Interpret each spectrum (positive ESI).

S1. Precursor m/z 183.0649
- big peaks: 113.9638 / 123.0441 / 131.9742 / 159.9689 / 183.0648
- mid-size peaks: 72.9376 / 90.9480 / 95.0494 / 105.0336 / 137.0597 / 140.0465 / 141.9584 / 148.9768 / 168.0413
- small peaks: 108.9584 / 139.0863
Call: Likely formula C9H10O4 ([M+H]+, ion C9H11O4+). Much of the strong signal is not assigned to this ion. RT 372 s.

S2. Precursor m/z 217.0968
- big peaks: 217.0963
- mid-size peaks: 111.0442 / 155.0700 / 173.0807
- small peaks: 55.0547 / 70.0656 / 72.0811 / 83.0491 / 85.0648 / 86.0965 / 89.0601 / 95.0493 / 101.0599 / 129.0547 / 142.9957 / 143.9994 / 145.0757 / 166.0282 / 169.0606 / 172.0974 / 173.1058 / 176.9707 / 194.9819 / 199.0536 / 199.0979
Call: Composition C12H13N2O2+; not identified further. Another ion of the same compound would help confirm this. RT 372 s.

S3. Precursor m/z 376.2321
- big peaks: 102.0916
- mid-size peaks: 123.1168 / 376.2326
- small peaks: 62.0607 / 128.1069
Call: Best ion formula, uncertain: C18H34NO7+. RT 373 s.
Peaks: 62.0607 C2H8NO+ | 102.0916 C5H12NO+ | 123.1168 C9H15+ | 128.1069 C7H14NO+ | 376.2326 C18H34NO7+ precursor

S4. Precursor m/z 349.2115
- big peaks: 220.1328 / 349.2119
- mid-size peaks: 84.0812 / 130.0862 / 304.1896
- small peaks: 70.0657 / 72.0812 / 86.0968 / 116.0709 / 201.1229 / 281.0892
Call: Candidate ion formulas, none certain: C19H29N2O4+ (score 0.73, explains 66%). The first would be C19H28N2O4 as [M+H]+. If C19H29N2O4+: main product ions: 220.1328 C13H18NO2+, 201.1229 C9H17N2O3+, 130.0862 C6H12NO2+, 116.0709 C5H10NO2+, 86.0968 C5H12N+, 84.0812 C5H10N+, 72.0812 C4H10N+, 70.0657 C4H8N+. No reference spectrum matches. RT 373 s.

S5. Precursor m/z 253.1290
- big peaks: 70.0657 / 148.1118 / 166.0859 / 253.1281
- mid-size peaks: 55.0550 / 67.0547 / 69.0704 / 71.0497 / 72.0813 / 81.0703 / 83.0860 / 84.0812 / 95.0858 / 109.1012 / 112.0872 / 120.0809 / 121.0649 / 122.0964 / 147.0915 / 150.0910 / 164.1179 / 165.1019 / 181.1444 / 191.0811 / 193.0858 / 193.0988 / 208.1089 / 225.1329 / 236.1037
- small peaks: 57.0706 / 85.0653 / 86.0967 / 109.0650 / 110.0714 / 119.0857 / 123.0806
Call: Likely formula C11H16N4O3 ([M+H]+, ion C11H17N4O3+). RT 373 s.
Peaks: 55.0550 C4H7+ | 57.0706 C4H9+ | 67.0547 C5H7+ | 69.0704 C5H9+ | 70.0657 C4H8N+ | 71.0497 C4H7O+ | 72.0813 C4H10N+ | 81.0703 C6H9+ | 83.0860 C6H11+ | 84.0812 C5H10N+ | 85.0653 C5H9O+ | 86.0967 C5H12N+ | 95.0858 C7H11+ | 109.0650 C7H9O+ | 109.1012 C8H13+ | 110.0714 C5H8N3+ | 112.0872 C5H10N3+ | 119.0857 C9H11+ | 120.0809 C8H10N+ | 121.0649 C8H9O+ | 122.0964 C8H12N+ | 123.0806 C8H11O+ | 147.0915 C9H11N2+ | 148.1118 C10H14N+ | 150.0910 C9H12NO+ | 164.1179 C9H14N3+ (C2H3NO3 lost) | 165.1019 C9H13N2O+ (C2H4N2O2 lost) | 166.0859 C9H12NO2+ (C2H5N3O lost) | 181.1444 C9H17N4+ (C2O3 lost) | 191.0811 C10H11N2O2+ (CH6N2O lost) | 208.1089 C10H14N3O2+ (CH3NO lost) | 236.1037 C11H14N3O3+ (NH3 lost) | 253.1281 C11H17N4O3+ precursor

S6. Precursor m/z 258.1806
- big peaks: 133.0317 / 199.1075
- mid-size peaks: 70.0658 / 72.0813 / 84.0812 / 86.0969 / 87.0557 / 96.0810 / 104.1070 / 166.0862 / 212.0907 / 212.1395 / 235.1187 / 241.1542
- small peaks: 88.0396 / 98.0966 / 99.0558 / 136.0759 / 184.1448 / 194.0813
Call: Best ion formula, uncertain: C12H24N3O3+. RT 373 s.
Peaks: 70.0658 C4H8N+ | 72.0813 C4H10N+ | 84.0812 C5H10N+ | 86.0969 C5H12N+ | 87.0557 C3H7N2O+ | 88.0396 C3H6NO2+ | 96.0810 C6H10N+ | 98.0966 C6H12N+ | 99.0558 C4H7N2O+ | 104.1070 C5H14NO+ | 136.0759 C8H10NO+ | 166.0862 C9H12NO2+ (C3H12N2O lost) | 184.1448 C9H18N3O+ (C3H6O2 lost) | 199.1075 C9H15N2O3+ (C3H9N lost) | 212.1395 C10H18N3O2+ (C2H6O lost) | 241.1542 C12H21N2O3+ (NH3 lost)

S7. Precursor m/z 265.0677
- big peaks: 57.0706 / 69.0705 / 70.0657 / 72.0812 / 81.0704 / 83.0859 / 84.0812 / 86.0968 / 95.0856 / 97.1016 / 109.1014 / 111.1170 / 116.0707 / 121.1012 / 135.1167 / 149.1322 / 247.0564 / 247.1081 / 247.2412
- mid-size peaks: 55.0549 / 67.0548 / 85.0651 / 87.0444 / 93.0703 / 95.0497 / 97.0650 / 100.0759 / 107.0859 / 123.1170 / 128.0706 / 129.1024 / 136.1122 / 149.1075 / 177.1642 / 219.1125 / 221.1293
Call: Low-mass fragments fit 128.0706 C6H10NO2+, 109.1014 C8H13+, 107.0859 C8H11+, 97.1016 C7H13+, 97.0650 C6H9O+, 95.0856 C7H11+, 93.0703 C7H9+, 87.0444 C4H7O2+, 85.0651 C5H9O+, 83.0859 C6H11+. No confident formula. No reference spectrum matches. RT 373 s.

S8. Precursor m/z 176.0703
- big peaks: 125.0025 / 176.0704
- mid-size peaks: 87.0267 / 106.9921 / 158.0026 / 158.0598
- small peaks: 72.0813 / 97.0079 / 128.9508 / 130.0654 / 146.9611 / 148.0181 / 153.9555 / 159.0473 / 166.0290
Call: Composition C10H10NO2+; not identified further. RT 373 s.

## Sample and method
Species: Mus musculus
This injection: treatment: high-fat diet
Title: The effect of Hyperoside in High-fat Fed mus on Metabolism
Accession: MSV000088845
